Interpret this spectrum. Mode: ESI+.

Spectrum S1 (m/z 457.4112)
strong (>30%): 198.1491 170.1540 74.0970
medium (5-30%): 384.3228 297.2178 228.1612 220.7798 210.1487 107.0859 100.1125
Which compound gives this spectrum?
Low-mass fragments fit 170.1540 C10H20NO+, 107.0859 C8H11+, 100.1125 C6H14N+, 74.0970 C4H12N+. Tentative formulas, best first: C25H53N4O3+ (66% of fragment height). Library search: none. Elutes at 6.5 min.

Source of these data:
Source given for the study: environmental samples
Instrument: Q Exactive HF
Preparation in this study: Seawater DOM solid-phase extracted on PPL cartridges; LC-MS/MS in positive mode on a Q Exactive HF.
Extract: PPL solid-phase extraction
Method: LC-MS/MS positive mode, Q Exactive HF
Setting: incubation experiment E3
Material: seawater dissolved organic matter
Study: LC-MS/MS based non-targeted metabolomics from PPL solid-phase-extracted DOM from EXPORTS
